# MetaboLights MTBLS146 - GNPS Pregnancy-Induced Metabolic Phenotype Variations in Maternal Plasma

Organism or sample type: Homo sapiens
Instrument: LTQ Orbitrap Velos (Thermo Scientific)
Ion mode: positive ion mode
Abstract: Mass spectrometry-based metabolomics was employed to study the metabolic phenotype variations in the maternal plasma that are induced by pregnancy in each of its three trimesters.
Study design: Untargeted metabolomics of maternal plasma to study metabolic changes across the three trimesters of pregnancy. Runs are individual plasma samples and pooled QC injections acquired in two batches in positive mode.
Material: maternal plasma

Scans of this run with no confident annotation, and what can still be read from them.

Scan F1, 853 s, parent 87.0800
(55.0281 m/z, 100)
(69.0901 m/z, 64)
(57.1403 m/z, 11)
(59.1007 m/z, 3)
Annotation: Tentative composition C5H11O+. A better scan would help confirm this. Much of the strong signal is not assigned to this ion.

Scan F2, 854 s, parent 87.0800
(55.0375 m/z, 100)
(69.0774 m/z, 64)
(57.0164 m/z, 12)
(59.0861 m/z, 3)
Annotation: Tentative composition C5H11O+. A better scan would help confirm this. Much of the strong signal is not assigned to this ion.

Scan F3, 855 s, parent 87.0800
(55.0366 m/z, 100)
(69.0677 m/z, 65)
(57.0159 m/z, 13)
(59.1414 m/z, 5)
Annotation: Tentative composition C5H11O+. A better scan would help confirm this. Much of the strong signal is not assigned to this ion.

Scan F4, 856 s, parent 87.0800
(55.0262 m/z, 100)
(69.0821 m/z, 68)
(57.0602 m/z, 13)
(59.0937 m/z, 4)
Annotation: Tentative composition C5H11O+. Much of the strong signal is not assigned to this ion.

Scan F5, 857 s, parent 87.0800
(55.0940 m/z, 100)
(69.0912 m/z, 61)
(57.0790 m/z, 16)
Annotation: Tentative composition C5H11O+. A better scan would help confirm this. Much of the strong signal is not assigned to this ion.

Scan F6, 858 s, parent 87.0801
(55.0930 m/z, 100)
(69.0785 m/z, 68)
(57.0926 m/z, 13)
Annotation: Tentative composition C5H11O+. Much of the strong signal is not assigned to this ion.

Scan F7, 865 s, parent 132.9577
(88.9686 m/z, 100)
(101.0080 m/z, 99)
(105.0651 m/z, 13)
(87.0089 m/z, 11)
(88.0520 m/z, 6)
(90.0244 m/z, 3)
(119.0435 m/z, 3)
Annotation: Reads as inorganic or metal-containing ion. A better scan would help confirm this.

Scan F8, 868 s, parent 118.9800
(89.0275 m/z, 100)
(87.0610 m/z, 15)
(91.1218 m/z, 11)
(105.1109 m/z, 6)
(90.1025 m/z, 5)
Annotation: Reads as inorganic or metal-containing ion. A better scan would help confirm this.

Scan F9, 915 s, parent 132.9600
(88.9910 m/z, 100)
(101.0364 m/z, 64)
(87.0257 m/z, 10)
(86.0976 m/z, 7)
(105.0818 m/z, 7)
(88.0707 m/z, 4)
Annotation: Reads as inorganic or metal-containing ion. A better scan would help confirm this.

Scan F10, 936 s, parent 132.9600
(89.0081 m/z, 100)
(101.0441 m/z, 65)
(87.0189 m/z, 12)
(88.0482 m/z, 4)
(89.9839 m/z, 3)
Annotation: Reads as inorganic or metal-containing ion. A better scan would help confirm this.

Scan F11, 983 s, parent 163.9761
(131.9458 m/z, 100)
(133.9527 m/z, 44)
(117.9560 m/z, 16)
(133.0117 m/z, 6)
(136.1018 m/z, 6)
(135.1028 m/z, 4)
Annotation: Reads as inorganic or metal-containing ion. A better scan would help confirm this.

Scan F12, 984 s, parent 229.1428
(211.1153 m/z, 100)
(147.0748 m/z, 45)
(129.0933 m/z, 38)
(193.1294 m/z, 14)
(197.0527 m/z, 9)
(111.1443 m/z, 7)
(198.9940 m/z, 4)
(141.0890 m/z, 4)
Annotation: Tentative composition C12H21O4+. A better scan would help confirm this. Much of the strong signal is not assigned to this ion.

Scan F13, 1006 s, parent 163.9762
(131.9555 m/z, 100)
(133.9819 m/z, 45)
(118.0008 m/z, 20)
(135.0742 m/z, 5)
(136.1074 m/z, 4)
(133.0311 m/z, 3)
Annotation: Reads as inorganic or metal-containing ion. A better scan would help confirm this.

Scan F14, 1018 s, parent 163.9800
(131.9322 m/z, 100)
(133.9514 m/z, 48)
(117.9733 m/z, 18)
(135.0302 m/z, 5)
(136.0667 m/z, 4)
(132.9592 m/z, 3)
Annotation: Reads as inorganic or metal-containing ion.

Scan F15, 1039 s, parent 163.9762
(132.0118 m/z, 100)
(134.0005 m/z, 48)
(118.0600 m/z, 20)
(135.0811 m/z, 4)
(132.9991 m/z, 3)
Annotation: Reads as inorganic or metal-containing ion. A better scan would help confirm this.
